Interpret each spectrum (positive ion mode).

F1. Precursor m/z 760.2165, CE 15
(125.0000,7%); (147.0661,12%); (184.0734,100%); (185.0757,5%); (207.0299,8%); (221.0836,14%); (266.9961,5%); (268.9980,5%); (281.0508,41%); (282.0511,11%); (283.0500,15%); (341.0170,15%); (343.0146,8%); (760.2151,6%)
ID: Likely siloxane background ion. A better scan would help confirm this. (p = 0.93) The spectrum may be mixed. Retention time: 4.8 min.

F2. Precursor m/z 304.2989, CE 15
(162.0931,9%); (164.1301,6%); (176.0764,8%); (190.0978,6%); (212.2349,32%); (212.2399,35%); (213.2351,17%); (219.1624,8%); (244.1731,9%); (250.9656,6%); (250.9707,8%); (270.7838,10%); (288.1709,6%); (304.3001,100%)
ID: Tentative composition C21H38N+. Retention time: 4.8 min.

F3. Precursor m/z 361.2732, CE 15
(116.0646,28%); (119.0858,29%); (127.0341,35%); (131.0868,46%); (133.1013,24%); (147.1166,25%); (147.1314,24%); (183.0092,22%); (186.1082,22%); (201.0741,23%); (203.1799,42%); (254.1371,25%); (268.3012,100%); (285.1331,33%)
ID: Peaks explained: 203.1799 C15H23+, 131.0868 C10H11+, 119.0858 C9H11+. Tentative composition C23H37O3+. Some main peaks are unassigned, so the spectrum may be mixed. Retention time: 4.8 min.

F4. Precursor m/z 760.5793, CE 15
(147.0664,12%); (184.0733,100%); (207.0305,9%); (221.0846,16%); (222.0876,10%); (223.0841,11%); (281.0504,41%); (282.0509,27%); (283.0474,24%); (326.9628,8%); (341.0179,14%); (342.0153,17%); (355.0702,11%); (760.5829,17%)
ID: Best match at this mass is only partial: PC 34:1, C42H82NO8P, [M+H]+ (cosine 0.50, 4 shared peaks). The spectrum may be mixed. Retention time: 4.8 min.

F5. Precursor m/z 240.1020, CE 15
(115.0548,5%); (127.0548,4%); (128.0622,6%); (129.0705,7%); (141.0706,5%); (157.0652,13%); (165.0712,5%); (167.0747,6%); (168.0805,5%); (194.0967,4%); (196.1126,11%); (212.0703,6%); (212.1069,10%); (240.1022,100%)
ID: Reads as calcium adduct ion (CaC9H18N3O2+). (p = 0.54). Retention time: 4.9 min.

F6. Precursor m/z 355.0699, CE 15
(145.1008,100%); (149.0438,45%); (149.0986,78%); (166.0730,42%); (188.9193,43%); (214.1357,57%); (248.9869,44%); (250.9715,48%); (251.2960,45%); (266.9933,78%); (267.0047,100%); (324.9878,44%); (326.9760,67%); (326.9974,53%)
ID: By mass alone: 145.1008 C11H13+. The spectrum may be mixed. Retention time: 5.1 min.

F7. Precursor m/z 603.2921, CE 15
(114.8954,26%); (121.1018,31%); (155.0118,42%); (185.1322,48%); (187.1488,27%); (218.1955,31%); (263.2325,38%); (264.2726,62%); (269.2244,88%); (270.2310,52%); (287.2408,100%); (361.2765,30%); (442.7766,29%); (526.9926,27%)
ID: Tentative composition C29H48O11P+. Some main peaks are unassigned, so the spectrum may be mixed. Retention time: 5.3 min.

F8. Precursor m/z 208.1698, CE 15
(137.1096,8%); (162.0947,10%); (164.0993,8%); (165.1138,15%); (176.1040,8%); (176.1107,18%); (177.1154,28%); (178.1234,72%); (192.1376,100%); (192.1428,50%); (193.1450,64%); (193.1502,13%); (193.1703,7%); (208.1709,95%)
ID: Tentative composition C13H22NO+. (p = 0.57). Retention time: 5.5 min.
Candidates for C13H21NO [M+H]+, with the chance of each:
  CC(C)(C)c1ccc(O)c(C(C)(C)C)n1 (in silico): 0.13
  something else: 0.87

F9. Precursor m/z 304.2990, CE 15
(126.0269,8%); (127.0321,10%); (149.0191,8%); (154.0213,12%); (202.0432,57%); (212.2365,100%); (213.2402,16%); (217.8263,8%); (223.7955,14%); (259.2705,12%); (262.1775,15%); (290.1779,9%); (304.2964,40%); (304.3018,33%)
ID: Tentatively Benzododecinium, CCCCCCCCCCCC[N+](C)(C)Cc1ccccc1 or a related isomer (C21H38N, [M]+). Retention time: 5.6 min.

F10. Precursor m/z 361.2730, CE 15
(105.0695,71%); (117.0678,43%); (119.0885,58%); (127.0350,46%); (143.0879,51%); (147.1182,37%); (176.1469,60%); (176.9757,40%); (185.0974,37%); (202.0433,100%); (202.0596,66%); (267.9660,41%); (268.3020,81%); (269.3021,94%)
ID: Tentative composition C23H37O3+. Some main peaks are unassigned, so the spectrum may be mixed. Retention time: 5.6 min.

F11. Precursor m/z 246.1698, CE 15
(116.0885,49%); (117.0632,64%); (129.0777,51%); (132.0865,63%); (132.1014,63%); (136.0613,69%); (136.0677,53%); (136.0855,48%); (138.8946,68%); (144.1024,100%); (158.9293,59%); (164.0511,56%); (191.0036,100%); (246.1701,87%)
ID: Tentative composition C12H24NO4+. A better scan would help confirm this. Some main peaks are unassigned, so the spectrum may be mixed. Retention time: 5.7 min.

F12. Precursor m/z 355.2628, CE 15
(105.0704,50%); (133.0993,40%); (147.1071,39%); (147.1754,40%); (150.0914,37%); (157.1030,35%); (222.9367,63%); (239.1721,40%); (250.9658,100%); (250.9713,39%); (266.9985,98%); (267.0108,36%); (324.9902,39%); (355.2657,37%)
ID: By mass alone: 105.0704 C8H9+. The spectrum may be mixed. Retention time: 5.8 min.

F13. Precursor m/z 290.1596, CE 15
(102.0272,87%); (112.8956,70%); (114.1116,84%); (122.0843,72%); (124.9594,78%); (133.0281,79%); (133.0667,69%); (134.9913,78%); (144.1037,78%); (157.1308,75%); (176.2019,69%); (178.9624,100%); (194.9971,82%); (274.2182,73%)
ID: Composition C13H24NO6+; not identified further. A better scan would help confirm this. Some main peaks are unassigned, so the spectrum may be mixed. Retention time: 5.9 min.

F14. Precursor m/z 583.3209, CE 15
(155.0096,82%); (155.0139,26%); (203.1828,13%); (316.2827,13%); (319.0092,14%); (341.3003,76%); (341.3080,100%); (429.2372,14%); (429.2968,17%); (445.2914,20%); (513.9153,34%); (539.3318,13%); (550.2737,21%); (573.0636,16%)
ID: Tentative composition C27H52O11P+. A better scan would help confirm this. Retention time: 5.9 min.

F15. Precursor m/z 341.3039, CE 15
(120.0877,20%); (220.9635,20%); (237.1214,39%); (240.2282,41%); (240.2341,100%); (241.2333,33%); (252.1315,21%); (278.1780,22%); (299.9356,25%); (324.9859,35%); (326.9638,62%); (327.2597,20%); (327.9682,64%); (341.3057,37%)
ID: No confident match or formula. Retention time: 5.9 min.

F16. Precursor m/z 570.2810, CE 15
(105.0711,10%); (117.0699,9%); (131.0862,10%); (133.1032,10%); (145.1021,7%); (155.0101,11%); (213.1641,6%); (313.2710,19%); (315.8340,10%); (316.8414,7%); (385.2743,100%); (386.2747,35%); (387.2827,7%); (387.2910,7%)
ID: Tentative composition C28H45NO9P+. Class: Glycerophospholipids. (p = 0.86). Retention time: 6.1 min.

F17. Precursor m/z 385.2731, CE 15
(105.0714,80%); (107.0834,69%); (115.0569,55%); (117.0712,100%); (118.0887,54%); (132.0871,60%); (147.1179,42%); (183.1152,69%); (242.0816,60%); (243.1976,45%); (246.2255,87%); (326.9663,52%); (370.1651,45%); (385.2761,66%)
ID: Tentative composition C25H37O3+. Some main peaks are unassigned, so the spectrum may be mixed. Retention time: 6.1 min.

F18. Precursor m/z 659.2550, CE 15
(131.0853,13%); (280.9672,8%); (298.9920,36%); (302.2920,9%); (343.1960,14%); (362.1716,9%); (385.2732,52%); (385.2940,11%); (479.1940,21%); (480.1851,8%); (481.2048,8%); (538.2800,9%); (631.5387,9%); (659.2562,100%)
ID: A weak lead: LPI 20:4, C29H49O12P, [M+K]+. Another ion of the same compound would help confirm this. (p = 0.58). Retention time: 6.1 min.

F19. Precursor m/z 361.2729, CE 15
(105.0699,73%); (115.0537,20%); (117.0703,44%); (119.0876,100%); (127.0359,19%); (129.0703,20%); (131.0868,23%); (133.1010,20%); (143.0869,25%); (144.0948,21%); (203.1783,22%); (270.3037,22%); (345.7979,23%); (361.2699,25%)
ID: By mass alone: 143.0869 C11H11+, 133.1010 C10H13+, 131.0868 C10H11+, 129.0703 C10H9+, 117.0703 C9H9+, 105.0699 C8H9+. Retention time: 6.1 min.

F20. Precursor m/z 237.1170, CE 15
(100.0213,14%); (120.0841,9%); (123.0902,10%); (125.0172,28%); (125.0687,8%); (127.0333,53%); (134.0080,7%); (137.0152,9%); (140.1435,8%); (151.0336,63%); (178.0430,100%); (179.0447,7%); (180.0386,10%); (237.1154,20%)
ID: Tentative formulas, best first: C11H17N4S+ (score 0.17, explains 57%). Retention time: 6.2 min.

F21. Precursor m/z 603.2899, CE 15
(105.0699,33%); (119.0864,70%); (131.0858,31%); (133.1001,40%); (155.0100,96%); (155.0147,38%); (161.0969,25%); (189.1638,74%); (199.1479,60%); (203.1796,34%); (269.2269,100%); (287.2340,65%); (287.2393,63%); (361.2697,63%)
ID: Tentative composition C29H48O11P+. Another ion of the same compound would help confirm this. (p = 0.72). Retention time: 6.2 min.

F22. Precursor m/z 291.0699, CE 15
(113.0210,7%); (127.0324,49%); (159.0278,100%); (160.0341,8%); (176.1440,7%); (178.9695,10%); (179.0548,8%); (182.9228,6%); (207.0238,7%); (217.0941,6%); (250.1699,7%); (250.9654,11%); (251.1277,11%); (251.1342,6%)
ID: Likely Inosine, O=c1nc[nH]c2c1ncn2C1OC(CO)C(O)C1O (C10H12N4O5, [M+Na]+). A better scan would help confirm this. (p = 0.87). Retention time: 6.2 min.
Candidates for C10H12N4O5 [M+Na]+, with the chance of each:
  Inosine, O=c1nc[nH]c2c1ncn2C1OC(CO)C(O)C1O: 0.87
  something else: 0.13

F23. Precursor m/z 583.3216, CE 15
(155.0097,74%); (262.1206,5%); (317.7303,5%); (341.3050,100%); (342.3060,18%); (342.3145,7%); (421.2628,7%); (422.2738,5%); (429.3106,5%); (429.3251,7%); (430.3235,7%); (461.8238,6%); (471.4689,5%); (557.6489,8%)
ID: Assigned ions: 429.3106 C24H46O4P+, 341.3050 C21H41O3+, 155.0097 C3H8O5P+. A weak lead: LPI 18:0, C27H53O12P, [M+H-H2O]+. (p = 0.60). Retention time: 6.3 min.

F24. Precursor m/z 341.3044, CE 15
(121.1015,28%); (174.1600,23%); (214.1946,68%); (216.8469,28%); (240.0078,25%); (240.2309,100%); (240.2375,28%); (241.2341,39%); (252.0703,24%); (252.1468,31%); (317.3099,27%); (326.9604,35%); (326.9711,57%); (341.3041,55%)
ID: Tentative composition C21H41O3+. Possibly formed in the source. Some main peaks are unassigned, so the spectrum may be mixed. Retention time: 6.3 min.

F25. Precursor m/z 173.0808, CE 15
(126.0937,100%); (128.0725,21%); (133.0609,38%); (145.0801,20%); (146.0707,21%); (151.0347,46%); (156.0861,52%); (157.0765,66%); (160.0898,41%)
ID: Tentative composition C8H13O4+. Possibly formed in the source. Some main peaks are unassigned, so the spectrum may be mixed. Retention time: 6.4 min.

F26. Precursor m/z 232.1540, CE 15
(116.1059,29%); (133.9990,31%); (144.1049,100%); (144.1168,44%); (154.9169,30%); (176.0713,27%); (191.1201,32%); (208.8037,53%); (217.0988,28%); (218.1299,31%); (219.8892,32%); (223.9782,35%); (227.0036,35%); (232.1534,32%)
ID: Tentative composition C11H22NO4+. A better scan would help confirm this. Some main peaks are unassigned, so the spectrum may be mixed. Retention time: 6.5 min.

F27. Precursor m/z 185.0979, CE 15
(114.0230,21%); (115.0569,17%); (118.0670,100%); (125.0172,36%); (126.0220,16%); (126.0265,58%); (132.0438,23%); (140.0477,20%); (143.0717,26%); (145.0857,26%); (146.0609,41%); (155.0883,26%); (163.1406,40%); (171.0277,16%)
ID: Neutral losses: CH2O to 155.0883. Retention time: 6.6 min.

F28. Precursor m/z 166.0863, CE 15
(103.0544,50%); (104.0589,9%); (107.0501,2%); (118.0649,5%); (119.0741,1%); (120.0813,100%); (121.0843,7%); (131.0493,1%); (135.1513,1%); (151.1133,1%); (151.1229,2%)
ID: Likely Phenylalanine, NC(Cc1ccccc1)C(=O)O or a close isomer (C9H11NO2, [M+H]+). Class: Carboxylic acids and derivatives. (p = 0.73). Retention time: 6.6 min.
Candidates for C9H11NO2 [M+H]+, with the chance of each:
  Phenylalanine, NC(Cc1ccccc1)C(=O)O: 0.46
  something else: 0.54

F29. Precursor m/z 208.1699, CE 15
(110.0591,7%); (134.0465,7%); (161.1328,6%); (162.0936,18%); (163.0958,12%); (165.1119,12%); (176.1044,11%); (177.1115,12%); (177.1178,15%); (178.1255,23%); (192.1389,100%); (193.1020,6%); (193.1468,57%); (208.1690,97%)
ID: Tentative composition C13H22NO+. A better scan would help confirm this. (p = 0.73). Retention time: 6.6 min.

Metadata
MS platform: Waters SYNAPT G2-S
